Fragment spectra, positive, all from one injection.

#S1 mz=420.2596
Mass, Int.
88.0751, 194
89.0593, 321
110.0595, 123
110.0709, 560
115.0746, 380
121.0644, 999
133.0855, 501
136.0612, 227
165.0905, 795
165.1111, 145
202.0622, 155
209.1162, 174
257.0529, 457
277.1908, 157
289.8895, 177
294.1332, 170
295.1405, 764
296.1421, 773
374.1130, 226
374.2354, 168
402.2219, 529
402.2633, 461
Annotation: Best ion formula, uncertain: C20H38NO8+. tR 6.0 min.

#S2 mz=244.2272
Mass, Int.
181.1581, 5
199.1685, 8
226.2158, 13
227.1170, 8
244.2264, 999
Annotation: Precursor loses H2O to 226.2158, C2H7N to 199.1685. Fragment formulas: 226.2158 C14H28NO+, 199.1685 C12H23O2+, 181.1581 C12H21O+. Likely formula C14H29NO2 ([M+H]+, ion C14H30NO2+). Confidence 0.78. tR 6.0 min.

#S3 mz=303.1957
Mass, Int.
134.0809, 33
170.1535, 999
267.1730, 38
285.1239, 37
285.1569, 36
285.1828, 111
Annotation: Precursor loses H2O to 285.1828. Composition C19H27O3+; not identified further. A better scan would help confirm this. tR 6.1 min.

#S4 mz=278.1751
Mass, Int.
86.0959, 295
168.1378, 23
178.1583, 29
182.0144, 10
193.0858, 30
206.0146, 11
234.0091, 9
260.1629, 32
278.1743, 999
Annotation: Precursor loses H2O to 260.1629. Fragment formulas: 260.1629 C16H22NO2+, 193.0858 C11H13O3+, 178.1583 C12H20N+, 168.1378 C10H18NO+, 86.0959 C5H12N+. [M+H]+ of C16H23NO3, probably O=C(CCCCc1ccc(O)c(O)c1)N1CCCCC1. Class: Piperidines. Confidence 0.78. tR 6.1 min.
Chance of each structure for C16H23NO3 [M+H]+: 78% O=C(CCCCc1ccc(O)c(O)c1)N1CCCCC1; 22% other

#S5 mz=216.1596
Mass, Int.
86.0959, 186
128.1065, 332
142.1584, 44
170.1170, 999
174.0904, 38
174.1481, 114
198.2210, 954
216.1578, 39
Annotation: Precursor loses C2H2O to 174.1481, C2H6O to 170.1170. Main product ions: 170.1170 C9H16NO2+, 128.1065 C7H14NO+. [M+H]+ of C11H21NO3, probably Ethyl 3-(N-butylacetamido)propionate, CCCCN(CCC(=O)OCC)C(C)=O. Class: Carboxylic acids and derivatives. Confidence 0.87. tR 6.1 min.
Chance of each structure for C11H21NO3 [M+H]+: 87% Ethyl 3-(N-butylacetamido)propionate, CCCCN(CCC(=O)OCC)C(C)=O; 13% other

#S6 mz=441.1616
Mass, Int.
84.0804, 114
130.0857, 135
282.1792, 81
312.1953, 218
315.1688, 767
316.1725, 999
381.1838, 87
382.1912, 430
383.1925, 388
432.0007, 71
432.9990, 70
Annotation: Small ions: 130.0857 C6H12NO2+, 84.0804 C5H10N+. Ranked ion formulas (unconfirmed): C21H30ClN2O4S+ (74% of fragment height). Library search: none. tR 6.1 min.

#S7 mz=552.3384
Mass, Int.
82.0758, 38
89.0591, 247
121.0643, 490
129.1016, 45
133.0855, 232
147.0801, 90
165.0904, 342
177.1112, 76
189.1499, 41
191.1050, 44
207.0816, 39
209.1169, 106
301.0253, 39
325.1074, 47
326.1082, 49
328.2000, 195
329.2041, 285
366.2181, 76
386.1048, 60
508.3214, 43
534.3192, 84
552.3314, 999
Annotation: Small ions: 165.0904 C10H13O2+, 121.0643 C8H9O+, 89.0591 C4H9O2+. Commonly read as 89.0591 (polyethylene glycol unit), though other structures fit. No confident formula. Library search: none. tR 6.3 min.

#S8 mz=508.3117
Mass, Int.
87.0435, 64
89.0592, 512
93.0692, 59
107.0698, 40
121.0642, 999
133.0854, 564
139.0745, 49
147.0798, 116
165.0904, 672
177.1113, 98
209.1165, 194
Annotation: [M+NH4]+ of C24H42O10, probably OCCOCCOCCOCCOCCOCCOCCOCCOCCOc1ccccc1. Confidence 0.76. tR 6.2 min.
Chance of each structure for C24H42O10 [M+NH4]+: 76% OCCOCCOCCOCCOCCOCCOCCOCCOCCOc1ccccc1; 24% other

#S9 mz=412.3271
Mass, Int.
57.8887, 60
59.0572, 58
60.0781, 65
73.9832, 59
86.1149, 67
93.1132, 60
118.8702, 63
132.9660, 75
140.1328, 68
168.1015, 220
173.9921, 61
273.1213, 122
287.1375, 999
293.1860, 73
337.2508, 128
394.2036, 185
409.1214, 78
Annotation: Best ion formula, uncertain: C20H46NO7+. A better scan would help confirm this. tR 5.8 min.

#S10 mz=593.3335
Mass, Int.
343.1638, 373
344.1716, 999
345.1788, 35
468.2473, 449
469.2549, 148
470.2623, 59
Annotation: Ranked ion formulas (unconfirmed): C33H45N4O6+ (92% of fragment height). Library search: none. tR 6.3 min.

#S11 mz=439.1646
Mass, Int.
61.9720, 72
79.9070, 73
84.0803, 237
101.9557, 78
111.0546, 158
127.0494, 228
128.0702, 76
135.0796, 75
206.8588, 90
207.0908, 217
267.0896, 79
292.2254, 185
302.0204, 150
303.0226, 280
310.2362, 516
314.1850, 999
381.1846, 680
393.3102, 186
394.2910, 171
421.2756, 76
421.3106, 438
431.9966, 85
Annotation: Composition C22H24ClN6O2+; not identified further. A better scan would help confirm this. tR 6.1 min.

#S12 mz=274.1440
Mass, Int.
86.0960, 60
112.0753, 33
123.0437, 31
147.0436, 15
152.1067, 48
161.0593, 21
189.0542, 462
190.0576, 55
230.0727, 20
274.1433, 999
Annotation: Tentatively O=C(C=CC=Cc1ccc(O)c(O)c1)N1CCCCC1 (C16H19NO3, [M+H]+). Confidence 0.66. tR 6.0 min.
Chance of each structure for C16H19NO3 [M+H]+: 66% O=C(C=CC=Cc1ccc(O)c(O)c1)N1CCCCC1; 34% other

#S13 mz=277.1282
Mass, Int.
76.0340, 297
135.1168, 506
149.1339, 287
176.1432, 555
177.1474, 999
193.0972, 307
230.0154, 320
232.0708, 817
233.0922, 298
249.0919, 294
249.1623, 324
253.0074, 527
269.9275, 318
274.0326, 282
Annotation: Best ion formula, uncertain: C12H21O7+. A better scan would help confirm this. tR 6.0 min.

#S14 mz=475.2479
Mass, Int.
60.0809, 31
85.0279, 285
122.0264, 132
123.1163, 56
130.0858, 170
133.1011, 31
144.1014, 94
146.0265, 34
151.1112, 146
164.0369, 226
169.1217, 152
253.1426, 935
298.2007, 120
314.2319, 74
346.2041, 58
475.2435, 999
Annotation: Ranked ion formulas (unconfirmed): C22H39N2O7S+ (95% of fragment height). If C22H39N2O7S+: assigned ions: 253.1426 C14H21O4+, 164.0369 C5H10NO3S+, 85.0279 C4H5O2+. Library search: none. tR 6.1 min.

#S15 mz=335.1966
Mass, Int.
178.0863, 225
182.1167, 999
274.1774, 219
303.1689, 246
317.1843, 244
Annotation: Precursor loses H2O to 317.1843, CH4O to 303.1689. Peaks explained: 303.1689 C17H23N2O3+, 182.1167 C10H16NO2+. Best ion formula, uncertain: C18H27N2O4+. Confidence 0.71. tR 6.3 min.

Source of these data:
Source given for the study: environmental samples
MS platform: LTQ Orbitrap Elite
Preparation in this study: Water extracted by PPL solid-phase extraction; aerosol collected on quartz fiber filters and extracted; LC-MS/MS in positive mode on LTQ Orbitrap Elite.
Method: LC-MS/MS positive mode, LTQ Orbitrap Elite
Extract: PPL solid-phase extraction
Material: seawater or river water
Latitude and longitude as deposited: 32.55 N, 117.08 W
Site: Tijuana River
Setting: river water (Tijuana River)
Data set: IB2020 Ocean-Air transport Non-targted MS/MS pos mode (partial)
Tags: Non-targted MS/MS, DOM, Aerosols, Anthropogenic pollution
